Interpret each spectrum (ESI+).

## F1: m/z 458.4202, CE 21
[88.1121,1000] "C5H14N+",[119.9117,228],[242.2684,238],[370.9985,252]
Annotation: Ion formula probably C27H56NO4+. Estimated probability 0.62. RT = 27.5 min

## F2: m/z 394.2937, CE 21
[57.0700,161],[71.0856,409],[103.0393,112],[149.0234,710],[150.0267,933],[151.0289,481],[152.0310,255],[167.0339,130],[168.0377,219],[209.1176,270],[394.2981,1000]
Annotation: Unassigned. RT = 27.6 min

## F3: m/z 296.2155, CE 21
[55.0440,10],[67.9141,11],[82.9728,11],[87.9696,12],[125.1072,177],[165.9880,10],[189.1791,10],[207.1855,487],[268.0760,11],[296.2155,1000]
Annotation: Ranked ion formulas (unconfirmed): C16H30N3S+, score 0.74. Assuming C16H30N3S+: assigned ions: 207.1855 C13H23N2+, 125.1072 C7H13N2+. RT = 27.6 min

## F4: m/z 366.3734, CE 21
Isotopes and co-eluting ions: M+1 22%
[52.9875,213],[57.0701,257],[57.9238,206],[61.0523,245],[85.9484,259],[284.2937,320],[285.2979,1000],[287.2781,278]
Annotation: The ion is C24H48NO+. A better scan would help confirm this. Some main peaks are unassigned, so the spectrum may be mixed. RT = 27.6 min

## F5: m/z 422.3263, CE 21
[57.0700,296] "C4H9+",[64.9747,259],[134.0361,259] "C8H6O2+•",[148.0568,288],[149.0236,914] "C8H5O3+",[167.0341,322] "C8H7O4+",[301.6822,256],[391.2844,1000] "C24H39O4+ (loss of CH5N)"
Annotation: C25H44NO4+; most likely C25H40O4 as [M+NH4]+. No structure assigned. Class: Benzene and substituted derivatives. Estimated probability 0.72. RT = 27.6 min

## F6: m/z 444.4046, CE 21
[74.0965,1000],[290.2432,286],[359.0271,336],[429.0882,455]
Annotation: Reads as siloxane background ion. Estimated probability 0.95. RT = 27.6 min

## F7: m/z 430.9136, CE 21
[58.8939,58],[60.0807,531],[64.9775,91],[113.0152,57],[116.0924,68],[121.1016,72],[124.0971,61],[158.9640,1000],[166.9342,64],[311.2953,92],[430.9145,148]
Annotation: Reads as inorganic or metal-containing ion. Estimated probability 0.80. The spectrum may be mixed. RT = 27.6 min

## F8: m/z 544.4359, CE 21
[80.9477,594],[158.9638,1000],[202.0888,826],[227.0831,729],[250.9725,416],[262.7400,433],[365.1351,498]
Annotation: Ion formula probably C34H58NO4+. A better scan would help confirm this. Some main peaks are unassigned, so the spectrum may be mixed. RT = 27.6 min

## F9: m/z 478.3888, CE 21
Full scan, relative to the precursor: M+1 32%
[54.9244,22],[61.0743,20],[71.0855,57] "C5H11+",[88.1120,1000] "C5H14N+",[221.7586,21],[415.2069,21],[478.3883,78] "C29H52NO4+ (precursor)"
Annotation: Ion formula probably C29H52NO4+. Class: Steroids and steroid derivatives. Estimated probability 0.84. RT = 27.6 min

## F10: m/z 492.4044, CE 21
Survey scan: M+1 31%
[85.1012,40] "C6H13+",[102.1276,1000] "C6H16N+",[492.4046,103] "C30H54NO4+ (precursor)"
Annotation: [M+H]+ of C30H53NO4; a weak lead is CCCCCCNC(=O)CCC(C)C1CCC2C3C(O)CC4CC(O)CCC4(C)C3CC(O)C12C or something close to it. A better scan would help confirm this. Estimated probability 0.57. RT = 27.6 min.
Candidates for C30H53NO4 [M+H]+, with the chance of each: CCCCCCNC(=O)CCC(C)C1CCC2C3C(O)CC4CC(O)CCC4(C)C3CC(O)C12C (0.30); CCCCCCNC(=O)CCC(C)C1CCC2C3C(O)C(O)C4CC(O)CCC4(C)C3CCC12C (in silico) (0.03); other (0.67)

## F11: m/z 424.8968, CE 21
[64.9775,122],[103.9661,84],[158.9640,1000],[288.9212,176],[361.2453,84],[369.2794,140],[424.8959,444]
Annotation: Reads as inorganic or metal-containing ion. Estimated probability 0.80. The spectrum may be mixed. RT = 27.6 min

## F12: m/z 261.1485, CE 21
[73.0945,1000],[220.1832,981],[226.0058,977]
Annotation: The ion is C16H21O3+. A better scan would help confirm this. RT = 27.6 min

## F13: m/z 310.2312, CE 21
[61.0841,28],[125.1072,247] "C7H13N2+",[207.1856,469] "C13H23N2+",[310.2312,1000] "C17H32N3S+ (precursor)"
Annotation: Ion formula probably C17H32N3S+. Estimated probability 0.71. RT = 27.6 min.
Candidates for C17H31N3S [M+H]+, with the chance of each: N,N'-dicyclohexylthiomorpholine-4-carboximidamide, C1CCC(N=C(NC2CCCCC2)N2CCSCC2)CC1 (0.26); other (0.74)

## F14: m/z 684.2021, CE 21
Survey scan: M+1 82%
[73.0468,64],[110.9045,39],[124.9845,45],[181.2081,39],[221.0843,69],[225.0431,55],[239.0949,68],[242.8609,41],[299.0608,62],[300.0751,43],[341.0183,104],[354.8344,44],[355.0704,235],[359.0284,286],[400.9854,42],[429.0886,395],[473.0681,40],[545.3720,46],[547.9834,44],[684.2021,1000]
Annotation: Reads as siloxane background ion. Estimated probability 0.95. RT = 27.7 min

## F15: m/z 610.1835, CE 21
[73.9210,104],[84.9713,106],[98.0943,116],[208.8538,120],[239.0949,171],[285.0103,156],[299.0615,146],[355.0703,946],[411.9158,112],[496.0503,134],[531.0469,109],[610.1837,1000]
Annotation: Reads as siloxane background ion. A better scan would help confirm this. Estimated probability 0.93. RT = 27.7 min

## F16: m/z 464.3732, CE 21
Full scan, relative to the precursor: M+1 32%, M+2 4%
[57.0700,29],[74.0964,1000] "C4H12N+",[464.3733,83] "C28H50NO4+ (precursor)"
Annotation: Ion formula probably C28H50NO4+. Estimated probability 0.78. RT = 27.7 min

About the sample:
Organism or sample type: Homo sapiens; human cytomegalovirus
MS platform: Thermo Orbitrap Exploris 240
Study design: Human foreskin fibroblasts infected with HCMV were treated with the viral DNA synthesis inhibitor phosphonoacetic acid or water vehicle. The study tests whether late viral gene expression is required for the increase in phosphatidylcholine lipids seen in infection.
This injection: treatment: HCMV infection with phosphonoacetic acid; material: cultured primary fibroblast cells; time: 72 hours post infection; strain: primary human foreskin fibroblasts (HFF); method: positive mode, reversed phase C18; dose: 100 ug/mL
Data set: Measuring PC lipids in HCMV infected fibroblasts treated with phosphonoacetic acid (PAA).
